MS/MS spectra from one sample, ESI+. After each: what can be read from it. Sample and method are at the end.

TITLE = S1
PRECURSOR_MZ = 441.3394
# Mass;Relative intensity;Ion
81.0716;11;C6H9+
109.1006;11;C8H13+
149.1318;14;
181.0858;26;C10H13O3+
237.1485;29;C14H21O3+
249.1496;19;C15H21O3+
291.1960;13;C18H27O3+
305.2112;23;C19H29O3+
317.2110;12;C20H29O3+
441.3353;100;C29H45O3+ precursor
Result: Ion C29H45O3+, likely [M+H]+ of C29H44O3; structure open. RT 11.6 min.
Chance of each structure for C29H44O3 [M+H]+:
  8% CC1=CCCC2(CC(C(C)C)C3=C(O2)C(C)(C)C(=O)C(C)(C)C3=O)C2CC(C)(C)C2CC1
  6% COC1=C(C)C2=C(C(=O)C1(C)C)C(C(C)C)CC1(CCC=C(C)CCC3C1CC3(C)C)O2
  5% C=C1CCC2C(C(C)C)C3=C(OC2(C)CCC2C1CC2(C)C)C(C)=C(OC)C(C)(C)C3=O
  81% none of these

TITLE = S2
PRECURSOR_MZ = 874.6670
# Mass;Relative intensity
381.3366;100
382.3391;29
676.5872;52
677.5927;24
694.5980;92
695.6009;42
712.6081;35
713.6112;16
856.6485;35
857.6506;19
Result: Mass differences fit C6H10O5 to 712.6081, C6H12O6 to 694.5980. No formula scored well. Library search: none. RT 11.6 min.

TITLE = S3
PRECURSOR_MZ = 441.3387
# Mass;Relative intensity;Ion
95.0864;10;C7H11+
109.1011;15;C8H13+
123.1182;10;
149.1325;10;
181.0860;26;C10H13O3+
237.1482;25;C14H21O3+
249.1477;19;C15H21O3+
305.2101;18;C19H29O3+
317.2094;11;C20H29O3+
441.3358;100;C29H45O3+ precursor
Result: Ion C29H45O3+, likely [M+H]+ of C29H44O3; structure open. Likely class: Prenol lipids. RT 11.6 min.
Chance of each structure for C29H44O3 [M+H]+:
  8% CC1=CCCC2(CC(C(C)C)C3=C(O2)C(C)(C)C(=O)C(C)(C)C3=O)C2CC(C)(C)C2CC1
  6% COC1=C(C)C2=C(C(=O)C1(C)C)C(C(C)C)CC1(CCC=C(C)CCC3C1CC3(C)C)O2
  5% C=C1CCC2C(C(C)C)C3=C(OC2(C)CCC2C1CC2(C)C)C(C)=C(OC)C(C)(C)C3=O
  81% none of these

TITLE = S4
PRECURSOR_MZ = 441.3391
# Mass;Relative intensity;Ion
109.1019;10;C8H13+
149.1325;10;
181.0857;20;C10H13O3+
223.1326;9;C13H19O3+
237.1477;19;C14H21O3+
249.1471;16;C15H21O3+
291.1947;9;C18H27O3+
305.2103;17;C19H29O3+
317.2097;14;C20H29O3+
441.3361;100;C29H45O3+ precursor
Result: Ion C29H45O3+, likely [M+H]+ of C29H44O3; structure open. RT 11.6 min.
Chance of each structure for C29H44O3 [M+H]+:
  8% CC1=CCCC2(CC(C(C)C)C3=C(O2)C(C)(C)C(=O)C(C)(C)C3=O)C2CC(C)(C)C2CC1
  6% COC1=C(C)C2=C(C(=O)C1(C)C)C(C(C)C)CC1(CCC=C(C)CCC3C1CC3(C)C)O2
  5% C=C1CCC2C(C(C)C)C3=C(OC2(C)CCC2C1CC2(C)C)C(C)=C(OC)C(C)(C)C3=O
  81% none of these

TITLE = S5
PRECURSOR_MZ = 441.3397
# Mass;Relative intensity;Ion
109.1013;10;C8H13+
149.1327;14;
181.0849;27;C10H13O3+
223.1329;10;C13H19O3+
237.1471;19;C14H21O3+
249.1489;19;C15H21O3+
305.2116;18;C19H29O3+
317.2123;13;C20H29O3+
373.2708;10;C24H37O3+ (loss of C5H8)
441.3360;100;C29H45O3+ precursor
Result: Ion C29H45O3+, likely [M+H]+ of C29H44O3; structure open. Likely class: Prenol lipids. RT 11.6 min.
Chance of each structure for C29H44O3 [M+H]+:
  8% CC1=CCCC2(CC(C(C)C)C3=C(O2)C(C)(C)C(=O)C(C)(C)C3=O)C2CC(C)(C)C2CC1
  6% COC1=C(C)C2=C(C(=O)C1(C)C)C(C(C)C)CC1(CCC=C(C)CCC3C1CC3(C)C)O2
  5% C=C1CCC2C(C(C)C)C3=C(OC2(C)CCC2C1CC2(C)C)C(C)=C(OC)C(C)(C)C3=O
  81% none of these

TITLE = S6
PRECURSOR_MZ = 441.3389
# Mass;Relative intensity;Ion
81.0710;9;C6H9+
123.1174;9;
149.1328;11;
181.0865;21;C10H13O3+
237.1482;20;C14H21O3+
249.1481;15;C15H21O3+
291.1962;11;C18H27O3+
305.2101;17;C19H29O3+
317.2105;14;C20H29O3+
441.3360;100;C29H45O3+ precursor
Result: Ion C29H45O3+, likely [M+H]+ of C29H44O3; structure open. RT 11.6 min.
Chance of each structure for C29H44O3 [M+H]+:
  8% CC1=CCCC2(CC(C(C)C)C3=C(O2)C(C)(C)C(=O)C(C)(C)C3=O)C2CC(C)(C)C2CC1
  6% COC1=C(C)C2=C(C(=O)C1(C)C)C(C(C)C)CC1(CCC=C(C)CCC3C1CC3(C)C)O2
  5% C=C1CCC2C(C(C)C)C3=C(OC2(C)CCC2C1CC2(C)C)C(C)=C(OC)C(C)(C)C3=O
  81% none of these

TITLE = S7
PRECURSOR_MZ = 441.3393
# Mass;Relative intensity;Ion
109.1013;11;C8H13+
137.1322;10;C10H17+
139.0751;9;C8H11O2+
149.1327;11;
181.0858;22;C10H13O3+
237.1478;21;C14H21O3+
249.1476;17;C15H21O3+
305.2105;19;C19H29O3+
317.2112;10;C20H29O3+
441.3364;100;C29H45O3+ precursor
Result: Ion C29H45O3+, likely [M+H]+ of C29H44O3; structure open. Likely class: Prenol lipids. RT 11.6 min.
Chance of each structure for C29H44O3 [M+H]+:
  8% CC1=CCCC2(CC(C(C)C)C3=C(O2)C(C)(C)C(=O)C(C)(C)C3=O)C2CC(C)(C)C2CC1
  6% COC1=C(C)C2=C(C(=O)C1(C)C)C(C(C)C)CC1(CCC=C(C)CCC3C1CC3(C)C)O2
  5% C=C1CCC2C(C(C)C)C3=C(OC2(C)CCC2C1CC2(C)C)C(C)=C(OC)C(C)(C)C3=O
  81% none of these

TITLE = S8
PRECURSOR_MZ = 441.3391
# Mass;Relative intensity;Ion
139.0759;10;C8H11O2+
149.1320;11;
181.0862;24;C10H13O3+
223.1339;9;C13H19O3+
237.1483;18;C14H21O3+
249.1488;16;C15H21O3+
291.1947;9;C18H27O3+
305.2112;18;C19H29O3+
317.2119;14;C20H29O3+
441.3356;100;C29H45O3+ precursor
Result: Ion C29H45O3+, likely [M+H]+ of C29H44O3; structure open. Likely class: Prenol lipids. RT 11.6 min.
Chance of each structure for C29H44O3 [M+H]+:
  8% CC1=CCCC2(CC(C(C)C)C3=C(O2)C(C)(C)C(=O)C(C)(C)C3=O)C2CC(C)(C)C2CC1
  6% COC1=C(C)C2=C(C(=O)C1(C)C)C(C(C)C)CC1(CCC=C(C)CCC3C1CC3(C)C)O2
  5% C=C1CCC2C(C(C)C)C3=C(OC2(C)CCC2C1CC2(C)C)C(C)=C(OC)C(C)(C)C3=O
  81% none of these

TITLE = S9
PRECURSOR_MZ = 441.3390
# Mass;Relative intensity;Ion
109.1012;8;C8H13+
149.1318;11;
181.0858;20;C10H13O3+
223.1339;8;C13H19O3+
237.1501;20;C14H21O3+
249.1490;12;C15H21O3+
305.2103;16;C19H29O3+
317.2121;12;C20H29O3+
373.2740;8;C24H37O3+ (loss of C5H8)
441.3368;100;C29H45O3+ precursor
Result: Ion C29H45O3+, likely [M+H]+ of C29H44O3; structure open. RT 11.7 min.
Chance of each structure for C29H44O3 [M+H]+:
  8% CC1=CCCC2(CC(C(C)C)C3=C(O2)C(C)(C)C(=O)C(C)(C)C3=O)C2CC(C)(C)C2CC1
  6% COC1=C(C)C2=C(C(=O)C1(C)C)C(C(C)C)CC1(CCC=C(C)CCC3C1CC3(C)C)O2
  5% C=C1CCC2C(C(C)C)C3=C(OC2(C)CCC2C1CC2(C)C)C(C)=C(OC)C(C)(C)C3=O
  81% none of these

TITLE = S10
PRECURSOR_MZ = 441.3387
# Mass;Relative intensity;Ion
81.0705;8;C6H9+
109.1007;7;C8H13+
149.1326;8;
181.0856;18;C10H13O3+
205.1947;7;C15H25+
237.1483;23;C14H21O3+
249.1470;17;C15H21O3+
305.2123;13;C19H29O3+
317.2105;12;C20H29O3+
441.3378;100;C29H45O3+ precursor
Result: Ion C29H45O3+, likely [M+H]+ of C29H44O3; structure open. RT 11.7 min.
Chance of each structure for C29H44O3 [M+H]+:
  8% CC1=CCCC2(CC(C(C)C)C3=C(O2)C(C)(C)C(=O)C(C)(C)C3=O)C2CC(C)(C)C2CC1
  6% COC1=C(C)C2=C(C(=O)C1(C)C)C(C(C)C)CC1(CCC=C(C)CCC3C1CC3(C)C)O2
  5% C=C1CCC2C(C(C)C)C3=C(OC2(C)CCC2C1CC2(C)C)C(C)=C(OC)C(C)(C)C3=O
  81% none of these

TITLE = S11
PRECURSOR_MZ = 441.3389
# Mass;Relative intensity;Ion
109.1022;7;C8H13+
149.1330;9;
181.0854;14;C10H13O3+
223.1343;8;C13H19O3+
237.1474;14;C14H21O3+
249.1483;16;C15H21O3+
291.1963;8;C18H27O3+
305.2112;14;C19H29O3+
317.2093;14;C20H29O3+
441.3365;100;C29H45O3+ precursor
Result: Ion C29H45O3+, likely [M+H]+ of C29H44O3; structure open. RT 11.7 min.
Chance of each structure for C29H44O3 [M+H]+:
  7% CC1=CCCC2(CC(C(C)C)C3=C(O2)C(C)(C)C(=O)C(C)(C)C3=O)C2CC(C)(C)C2CC1
  6% COC1=C(C)C2=C(C(=O)C1(C)C)C(C(C)C)CC1(CCC=C(C)CCC3C1CC3(C)C)O2
  5% C=C1CCC2C(C(C)C)C3=C(OC2(C)CCC2C1CC2(C)C)C(C)=C(OC)C(C)(C)C3=O
  82% none of these

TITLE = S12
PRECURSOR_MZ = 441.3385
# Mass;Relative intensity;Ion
109.1016;14;C8H13+
149.1323;9;
181.0844;14;C10H13O3+
205.1948;9;C15H25+
237.1498;12;C14H21O3+
249.1464;14;C15H21O3+
305.2117;15;C19H29O3+
317.2133;12;C20H29O3+
359.2559;8;C23H35O3+ (loss of C6H10)
441.3355;100;C29H45O3+ precursor
Result: Ion C29H45O3+, likely [M+H]+ of C29H44O3; structure open. RT 11.7 min.
Chance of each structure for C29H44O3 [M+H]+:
  7% CC1=CCCC2(CC(C(C)C)C3=C(O2)C(C)(C)C(=O)C(C)(C)C3=O)C2CC(C)(C)C2CC1
  6% COC1=C(C)C2=C(C(=O)C1(C)C)C(C(C)C)CC1(CCC=C(C)CCC3C1CC3(C)C)O2
  5% C=C1CCC2C(C(C)C)C3=C(OC2(C)CCC2C1CC2(C)C)C(C)=C(OC)C(C)(C)C3=O
  82% none of these

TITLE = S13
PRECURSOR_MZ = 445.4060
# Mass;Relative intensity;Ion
95.0865;51;C7H11+
109.1026;59;C8H13+
123.1173;47;
137.1317;46;C10H17+
149.1299;46;
167.0346;59;
177.1638;46;C13H21+
241.1069;63;
427.3925;79;C30H51O+ (loss of H2O)
445.4081;100;C30H53O2+ precursor
Result: Tentative composition C30H53O2+. RT 11.7 min.

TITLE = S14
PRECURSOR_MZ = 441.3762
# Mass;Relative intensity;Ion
109.0987;11;
135.1160;9;
191.1783;38;
203.1782;11;
217.1933;21;C16H25+
218.1951;9;
231.2063;8;
251.2004;16;C16H27O2+
439.3926;12;
441.3702;100;C30H49O2+ precursor
Result: Ion C30H49O2+, likely [M+H]+ of C30H48O2; structure open. RT 11.8 min.

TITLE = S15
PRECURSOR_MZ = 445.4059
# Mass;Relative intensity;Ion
95.0874;26;C7H11+
149.1324;30;
163.1481;33;
175.1471;27;C13H19+
177.1634;73;C13H21+
271.2403;22;C20H31+
285.2566;31;C21H33+
427.3919;100;C30H51O+ (loss of H2O)
428.3958;32;
445.4032;25;C30H53O2+ precursor
Result: Tentative composition C30H53O2+. RT 11.9 min.

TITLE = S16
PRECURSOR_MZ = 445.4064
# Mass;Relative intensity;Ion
109.1013;23;C8H13+
137.1344;22;
149.1317;62;
163.1478;51;
175.1460;38;C13H19+
177.1629;89;C13H21+
285.2564;42;C21H33+
427.3925;100;C30H51O+ (loss of H2O)
428.3910;29;
445.4008;35;C30H53O2+ precursor
Result: Tentative composition C30H53O2+. RT 11.9 min.

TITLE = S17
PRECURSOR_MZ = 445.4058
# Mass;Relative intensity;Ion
95.0858;31;C7H11+
123.1159;30;
137.1335;33;C10H17+
149.1319;29;
163.1478;48;
175.1479;41;C13H19+
177.1627;100;C13H21+
285.2580;30;C21H33+
427.3913;92;C30H51O+ (loss of H2O)
428.3968;27;
Result: Composition C30H53O2+; not identified further. This scan alone may not settle the call. RT 12.0 min.

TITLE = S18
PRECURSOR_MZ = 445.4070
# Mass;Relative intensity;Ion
121.0994;27;
149.1317;22;
163.1476;29;
175.1479;30;C13H19+
177.1640;100;C13H21+
251.2379;25;C17H31O+
285.2567;39;C21H33+
427.3934;85;C30H51O+ (loss of H2O)
428.3988;35;
445.4021;29;C30H53O2+ precursor
Result: Tentative composition C30H53O2+. RT 12.0 min.

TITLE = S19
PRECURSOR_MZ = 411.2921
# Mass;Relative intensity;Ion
95.0866;30;C7H11+
109.1026;20;C8H13+
123.1169;18;
137.1345;19;
149.1322;29;
153.0535;100;C8H9O3+
193.0867;40;C11H13O3+
203.1806;21;
261.1451;18;
411.2912;65;C27H39O3+ precursor
Result: Tentative composition C27H39O3+. RT 12.0 min.

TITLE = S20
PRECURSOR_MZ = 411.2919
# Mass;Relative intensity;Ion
81.0695;16;C6H9+
95.0857;19;C7H11+
137.1323;15;C10H17+
149.1339;21;
153.0548;100;C8H9O3+
154.0584;14;
193.0864;38;C11H13O3+
203.1787;29;
219.1010;15;C13H15O3+
411.2887;92;C27H39O3+ precursor
Result: Tentative composition C27H39O3+. RT 12.0 min.

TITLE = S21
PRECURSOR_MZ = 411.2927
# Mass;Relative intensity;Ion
81.0709;22;C6H9+
95.0855;29;C7H11+
109.1006;17;C8H13+
135.1165;18;
149.1319;19;
153.0552;100;C8H9O3+
193.0853;27;C11H13O3+
203.1783;20;
349.3094;21;
411.2916;63;C27H39O3+ precursor
Result: Tentative composition C27H39O3+. RT 12.0 min.

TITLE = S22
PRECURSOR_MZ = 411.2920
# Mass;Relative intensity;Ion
81.0707;19;C6H9+
95.0847;24;C7H11+
109.1029;29;C8H13+
149.1320;18;
153.0555;100;C8H9O3+
193.0878;37;C11H13O3+
203.1790;18;
219.1005;19;C13H15O3+
349.3041;16;
411.2897;78;C27H39O3+ precursor
Result: Tentative composition C27H39O3+. RT 12.0 min.

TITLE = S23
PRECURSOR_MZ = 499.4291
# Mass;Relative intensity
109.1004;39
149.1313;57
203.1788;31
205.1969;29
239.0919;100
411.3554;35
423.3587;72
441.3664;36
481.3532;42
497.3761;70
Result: No formula scored well. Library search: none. RT 12.2 min.

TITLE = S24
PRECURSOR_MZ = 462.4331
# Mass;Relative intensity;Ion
109.1006;18;C8H13+
135.1176;24;
137.1337;22;C10H17+
149.1313;30;
163.1481;27;
177.1645;24;C13H21+
191.1799;56;
409.3835;100;C30H49+ (loss of 2 H2O + NH3)
410.3871;27;
427.3921;32;C30H51O+ (loss of H2O + NH3)
Result: Ion C30H56NO2+, likely [M+NH4]+ of C30H52O2; structure open. This scan alone may not settle the call. RT 12.3 min.

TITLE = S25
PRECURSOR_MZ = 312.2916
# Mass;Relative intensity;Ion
95.0868;25;C7H11+
135.1198;22;
147.1156;20;C11H15+
149.1349;21;
149.1387;26;
161.1295;28;
175.1517;23;
245.2267;100;C18H29+ (loss of CH9NO2)
246.2331;22;
263.2346;75;C18H31O+ (loss of CH7NO)
Result: Composition C19H38NO2+; not identified further. This scan alone may not settle the call. RT 12.5 min.

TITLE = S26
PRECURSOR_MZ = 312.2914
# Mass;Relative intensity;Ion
83.0850;32;C6H11+
97.1006;35;C7H13+
135.1161;28;
147.1177;32;C11H15+
149.1320;23;
163.1452;35;
175.1505;23;
179.1443;31;
245.2262;100;C18H29+ (loss of CH9NO2)
263.2400;77;C18H31O+ (loss of CH7NO)
Result: Composition C19H38NO2+; not identified further. This scan alone may not settle the call. RT 12.5 min.

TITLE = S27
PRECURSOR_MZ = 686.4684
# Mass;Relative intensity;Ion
219.1749;7;C15H23O+
279.1228;38;C15H19O5+
335.1885;11;
445.1856;100;C24H29O8+
446.1882;26;
501.2513;49;C28H37O8+
502.2542;13;
557.3135;18;C32H45O8+
558.3165;6;
686.4648;38;C40H64NO8+ precursor
Result: Ion C40H64NO8+, likely [M+NH4]+ of C40H60O8; structure open. This scan alone may not settle the call. RT 12.5 min.
Chance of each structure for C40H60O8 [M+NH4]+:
  12% CC(C)(C)c1cc(CCC(=O)OCC2(COC(=O)CCc3cc(C(C)(C)C)c(O)c(C(C)(C)C)c3)COCOC2)cc(C(C)(C)C)c1O (in silico)
  88% none of these

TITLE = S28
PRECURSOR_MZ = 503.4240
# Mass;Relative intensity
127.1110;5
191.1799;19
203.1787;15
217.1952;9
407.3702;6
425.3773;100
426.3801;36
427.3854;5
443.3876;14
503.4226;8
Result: Mass differences fit C6H6 to 425.3773. Candidate ion formulas, none certain: C31H55N2O3+, score 0.14. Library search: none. RT 12.5 min.

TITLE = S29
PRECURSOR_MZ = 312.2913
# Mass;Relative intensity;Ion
95.0855;42;C7H11+
147.1146;30;
149.1352;44;
151.1495;27;C11H19+
163.1484;37;
167.1426;23;C11H19O+
175.1485;27;
179.1421;24;
245.2247;100;C18H29+ (loss of CH9NO2)
263.2395;77;C18H31O+ (loss of CH7NO)
Result: Tentative composition C19H38NO2+. RT 12.5 min.

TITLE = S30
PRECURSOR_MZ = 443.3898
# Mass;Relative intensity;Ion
109.1013;35;C8H13+
149.1332;35;
167.0726;39;
173.1313;33;C13H17+
191.1797;51;
193.1583;42;C13H21O+
203.1770;37;
425.3767;96;C30H49O+ (loss of H2O)
426.3787;42;
443.3851;100;
Result: Ion C30H51O2+, likely [M+H]+ of C30H50O2; structure open. This scan alone may not settle the call. RT 12.6 min.

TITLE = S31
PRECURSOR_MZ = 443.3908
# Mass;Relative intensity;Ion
95.0852;42;C7H11+
109.1032;48;
137.1309;34;C10H17+
167.0697;61;
175.1493;36;C13H19+
193.1583;41;C13H21O+
301.2507;31;C21H33O+
425.3763;99;C30H49O+ (loss of H2O)
426.3818;45;
443.3878;100;C30H51O2+ precursor
Result: Ion C30H51O2+, likely [M+H]+ of C30H50O2; structure open. RT 12.6 min.

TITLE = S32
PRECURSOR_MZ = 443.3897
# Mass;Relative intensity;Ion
95.0863;29;C7H11+
123.1161;34;
137.1336;32;C10H17+
163.1466;37;
167.0711;60;
175.1456;34;
193.1599;42;C13H21O+
301.2520;30;C21H33O+
425.3786;100;C30H49O+ (loss of H2O)
443.3864;84;C30H51O2+ precursor
Result: Ion C30H51O2+, likely [M+H]+ of C30H50O2; structure open. This scan alone may not settle the call. RT 12.6 min.

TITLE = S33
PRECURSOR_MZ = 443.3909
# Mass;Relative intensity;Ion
109.1017;58;C8H13+
123.1176;40;
137.1349;45;
167.0695;52;
175.1471;39;C13H19+
191.1414;41;C13H19O+
191.1819;45;
425.3773;100;C30H49O+ (loss of H2O)
427.3906;69;
443.3878;93;C30H51O2+ precursor
Result: Ion C30H51O2+, likely [M+H]+ of C30H50O2; structure open. This scan alone may not settle the call. RT 12.7 min.

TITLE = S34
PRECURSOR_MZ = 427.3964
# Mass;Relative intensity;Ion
109.1020;18;C8H13+
123.1186;19;
137.1337;20;C10H17+
163.1477;20;
167.0701;36;
177.1650;22;C13H21+
181.1605;31;C12H21O+
191.1796;19;
193.1589;76;C13H21O+
427.3932;100;C30H51O+ precursor
Result: Ion C30H51O+, likely [M+H]+ of C30H50O; structure open. RT 12.7 min.
Chance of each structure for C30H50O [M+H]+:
  13% Friedelin, CC1C(=O)CCC2C1(C)CCC1C2(C)CCC2(C)C3CC(C)(C)CCC3(C)CCC12C
  5% Friedelan-7-one, CC1CCCC2C1(C)CC(=O)C1C2(C)CCC2(C)C3CC(C)(C)CCC3(C)CCC12C
  82% none of these

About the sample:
Organism: Euphorbia platyclada
Mass spectrometer: Maxis II q-TOF
Preparation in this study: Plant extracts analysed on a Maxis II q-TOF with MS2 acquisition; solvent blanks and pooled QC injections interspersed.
Run details: material: stem
Title: Various plant parts
Tags: Euphorbia, LC-MS
Accession: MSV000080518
